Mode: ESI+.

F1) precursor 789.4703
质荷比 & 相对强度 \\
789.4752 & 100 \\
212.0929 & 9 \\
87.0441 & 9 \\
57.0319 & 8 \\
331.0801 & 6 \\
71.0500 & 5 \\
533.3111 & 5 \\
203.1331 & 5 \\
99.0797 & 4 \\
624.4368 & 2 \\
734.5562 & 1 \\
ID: Likely formula C42H70O12 ([M+Na]+, ion C42H70NaO12+). A better scan would help confirm this. Estimated probability 0.82. RT 3.4 min.
Candidates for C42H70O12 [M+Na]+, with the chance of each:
COC1CC(CC2CCC(C)C(C(C)C(=O)O)O2)OC2(OC(C)(C3CCC(C)(C4OC(C5OC(O)(COC(C)=O)C(C)CC5C)CC4C)O3)CC2C)C1C, p=0.10
COC1CC(C)OC(CCC(C)C(O)C(C)C2OC(=O)C=CC(C)=CC(O)C(OC)CC3C=CCC(CC(OC)C4(CO4)C(OC)CC(OC)C2C)O3)C1, p=0.04
COC1CC(CC(O)CCC(C)C=C(C)C(=O)O)OC2(OC(C)(C3CCC(C)(C4OC(C5OC(O)(COC(C)=O)C(C)CC5C)CC4C)O3)CC2C)C1C (in silico), p=0.03
not listed, p=0.83
Peak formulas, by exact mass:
m/z 57.0319 C3H5O+
m/z 71.0500 C4H7O+
m/z 87.0441 C4H7O2+
m/z 99.0797 C6H11O+
m/z 789.4752 precursor

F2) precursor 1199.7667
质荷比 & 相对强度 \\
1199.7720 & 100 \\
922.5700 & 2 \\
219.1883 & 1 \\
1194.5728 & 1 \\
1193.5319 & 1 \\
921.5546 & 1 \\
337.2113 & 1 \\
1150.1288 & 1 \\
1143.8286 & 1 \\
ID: Composition C73H108NaO12+; not identified further. A better scan would help confirm this. RT 3.4 min.

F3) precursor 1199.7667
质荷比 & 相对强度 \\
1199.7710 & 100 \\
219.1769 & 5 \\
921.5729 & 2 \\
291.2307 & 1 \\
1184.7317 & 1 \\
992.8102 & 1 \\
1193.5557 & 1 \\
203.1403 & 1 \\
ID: Best ion formula, uncertain: C73H108NaO12+. RT 3.4 min.

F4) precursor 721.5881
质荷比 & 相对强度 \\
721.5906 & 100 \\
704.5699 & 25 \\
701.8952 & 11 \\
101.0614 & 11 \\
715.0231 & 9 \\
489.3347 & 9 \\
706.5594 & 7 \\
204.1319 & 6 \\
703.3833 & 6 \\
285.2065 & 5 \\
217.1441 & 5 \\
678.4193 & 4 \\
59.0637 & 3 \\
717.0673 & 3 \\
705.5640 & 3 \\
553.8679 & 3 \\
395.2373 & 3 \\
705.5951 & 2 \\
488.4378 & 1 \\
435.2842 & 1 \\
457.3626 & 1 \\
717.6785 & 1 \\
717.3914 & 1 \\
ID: Best ion formula, uncertain: C51H77O2+. A better scan would help confirm this. RT 3.4 min.

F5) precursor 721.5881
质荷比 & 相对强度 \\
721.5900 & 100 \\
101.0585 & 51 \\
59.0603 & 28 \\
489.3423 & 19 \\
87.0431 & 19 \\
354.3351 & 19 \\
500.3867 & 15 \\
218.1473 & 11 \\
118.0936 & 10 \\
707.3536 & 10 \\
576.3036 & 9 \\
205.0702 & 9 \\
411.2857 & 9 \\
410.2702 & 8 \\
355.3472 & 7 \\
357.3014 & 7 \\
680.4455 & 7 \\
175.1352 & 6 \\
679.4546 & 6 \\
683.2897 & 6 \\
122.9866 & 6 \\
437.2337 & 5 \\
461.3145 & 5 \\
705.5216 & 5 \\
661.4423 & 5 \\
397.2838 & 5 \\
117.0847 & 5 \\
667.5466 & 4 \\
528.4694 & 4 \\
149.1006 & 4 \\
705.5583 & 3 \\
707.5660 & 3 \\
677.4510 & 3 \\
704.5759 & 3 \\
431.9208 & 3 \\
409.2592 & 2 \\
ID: Best ion formula, uncertain: C51H77O2+. A better scan would help confirm this. RT 3.4 min.

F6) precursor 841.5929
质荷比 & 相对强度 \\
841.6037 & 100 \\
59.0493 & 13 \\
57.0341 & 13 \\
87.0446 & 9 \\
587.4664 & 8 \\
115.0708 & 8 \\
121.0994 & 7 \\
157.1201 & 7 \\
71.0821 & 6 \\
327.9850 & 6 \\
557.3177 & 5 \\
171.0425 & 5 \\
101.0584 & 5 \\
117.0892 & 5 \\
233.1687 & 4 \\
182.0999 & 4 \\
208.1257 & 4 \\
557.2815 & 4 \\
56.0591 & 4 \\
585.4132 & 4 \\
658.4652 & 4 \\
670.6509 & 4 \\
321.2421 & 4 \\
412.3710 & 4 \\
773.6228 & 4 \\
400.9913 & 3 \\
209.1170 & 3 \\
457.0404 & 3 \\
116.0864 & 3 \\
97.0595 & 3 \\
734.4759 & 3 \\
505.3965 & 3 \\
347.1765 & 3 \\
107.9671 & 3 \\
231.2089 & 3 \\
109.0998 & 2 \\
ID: Fragments with one fitting formula: 87.0446 C4H7O2+, 59.0493 C3H7O+, 57.0341 C3H5O+. RT 3.5 min.

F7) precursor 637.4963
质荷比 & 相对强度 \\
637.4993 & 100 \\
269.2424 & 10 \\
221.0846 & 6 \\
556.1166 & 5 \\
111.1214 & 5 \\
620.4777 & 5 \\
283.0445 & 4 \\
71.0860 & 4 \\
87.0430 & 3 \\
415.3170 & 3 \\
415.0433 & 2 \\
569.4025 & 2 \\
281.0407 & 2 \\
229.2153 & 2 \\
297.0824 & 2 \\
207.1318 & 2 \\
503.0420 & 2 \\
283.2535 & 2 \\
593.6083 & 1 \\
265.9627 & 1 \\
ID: Fragments with one fitting formula: 87.0430 C4H7O2+, 71.0860 C5H11+. RT 3.5 min.

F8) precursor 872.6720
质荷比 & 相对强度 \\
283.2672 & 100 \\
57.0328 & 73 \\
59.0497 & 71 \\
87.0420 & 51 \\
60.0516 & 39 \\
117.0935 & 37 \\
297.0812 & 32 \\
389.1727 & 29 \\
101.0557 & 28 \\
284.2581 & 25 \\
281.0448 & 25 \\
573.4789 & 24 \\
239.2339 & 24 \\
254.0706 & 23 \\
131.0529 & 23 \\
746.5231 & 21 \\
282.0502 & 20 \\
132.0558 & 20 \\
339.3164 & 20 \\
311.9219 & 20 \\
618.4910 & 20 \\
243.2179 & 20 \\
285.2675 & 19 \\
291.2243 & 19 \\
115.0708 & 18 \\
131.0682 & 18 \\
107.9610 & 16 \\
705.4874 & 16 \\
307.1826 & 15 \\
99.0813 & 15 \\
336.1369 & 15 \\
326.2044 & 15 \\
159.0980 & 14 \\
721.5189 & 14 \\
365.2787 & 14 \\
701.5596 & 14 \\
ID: Fragments with one fitting formula: 99.0813 C6H11O+, 59.0497 C3H7O+, 57.0328 C3H5O+. RT 3.5 min.

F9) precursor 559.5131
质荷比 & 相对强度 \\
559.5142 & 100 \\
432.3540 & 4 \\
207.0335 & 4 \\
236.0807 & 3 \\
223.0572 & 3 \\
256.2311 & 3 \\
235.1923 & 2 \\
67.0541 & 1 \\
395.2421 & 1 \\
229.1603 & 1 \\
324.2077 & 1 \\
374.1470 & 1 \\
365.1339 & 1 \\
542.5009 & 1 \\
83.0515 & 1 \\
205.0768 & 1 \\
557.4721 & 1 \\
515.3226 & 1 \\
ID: Composition C34H68N2NaO2+; not identified further. Another ion of the same compound would help confirm this. RT 3.6 min.

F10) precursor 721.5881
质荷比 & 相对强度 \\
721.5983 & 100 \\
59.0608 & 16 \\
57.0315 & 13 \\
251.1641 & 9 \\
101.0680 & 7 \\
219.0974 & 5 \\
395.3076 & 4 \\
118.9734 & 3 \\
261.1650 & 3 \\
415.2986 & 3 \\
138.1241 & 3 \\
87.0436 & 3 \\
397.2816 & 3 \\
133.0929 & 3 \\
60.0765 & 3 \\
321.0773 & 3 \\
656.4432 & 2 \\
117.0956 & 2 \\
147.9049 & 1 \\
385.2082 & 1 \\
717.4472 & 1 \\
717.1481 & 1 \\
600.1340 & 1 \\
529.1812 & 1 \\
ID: Fragments with one fitting formula: 87.0436 C4H7O2+, 59.0608 C2H7N2+. RT 3.6 min.

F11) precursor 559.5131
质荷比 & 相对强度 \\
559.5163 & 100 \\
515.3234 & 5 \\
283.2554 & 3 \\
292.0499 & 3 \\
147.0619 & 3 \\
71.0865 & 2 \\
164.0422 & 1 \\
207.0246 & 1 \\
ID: Composition C34H68N2NaO2+; not identified further. Another ion of the same compound would help confirm this. RT 3.7 min.

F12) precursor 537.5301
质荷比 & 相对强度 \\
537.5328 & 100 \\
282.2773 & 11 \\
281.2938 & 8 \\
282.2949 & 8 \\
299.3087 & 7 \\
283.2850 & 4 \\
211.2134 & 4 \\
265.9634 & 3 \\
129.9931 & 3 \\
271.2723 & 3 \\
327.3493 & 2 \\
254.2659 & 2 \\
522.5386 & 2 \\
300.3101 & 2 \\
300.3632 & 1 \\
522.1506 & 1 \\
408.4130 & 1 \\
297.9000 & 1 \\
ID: Composition C34H69N2O2+; not identified further. A better scan would help confirm this. RT 3.7 min.

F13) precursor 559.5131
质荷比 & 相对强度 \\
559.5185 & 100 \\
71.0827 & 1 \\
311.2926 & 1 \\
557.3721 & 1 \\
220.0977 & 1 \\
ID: Composition C34H68N2NaO2+; not identified further. Another ion of the same compound would help confirm this. RT 3.7 min.

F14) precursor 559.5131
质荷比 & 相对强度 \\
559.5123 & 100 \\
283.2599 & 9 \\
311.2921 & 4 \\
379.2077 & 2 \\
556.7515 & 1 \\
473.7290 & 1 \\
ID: Best ion formula, uncertain: C34H68N2NaO2+. Another ion of the same compound would help confirm this. Estimated probability 0.71. RT 3.7 min.
Peak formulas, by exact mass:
m/z 283.2599 C18H35O2+
m/z 311.2921 C20H39O2+
m/z 559.5123 precursor

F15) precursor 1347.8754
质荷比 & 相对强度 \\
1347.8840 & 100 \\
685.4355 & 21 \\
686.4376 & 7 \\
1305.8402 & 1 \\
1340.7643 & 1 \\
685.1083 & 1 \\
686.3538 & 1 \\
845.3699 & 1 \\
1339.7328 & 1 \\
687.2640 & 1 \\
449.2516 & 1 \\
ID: Composition C84H126NaO8P2+; not identified further. Another ion of the same compound would help confirm this. RT 3.7 min.

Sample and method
Source: Antarctic bacteria
Mass spectrometer: Agilent QTOF
Study: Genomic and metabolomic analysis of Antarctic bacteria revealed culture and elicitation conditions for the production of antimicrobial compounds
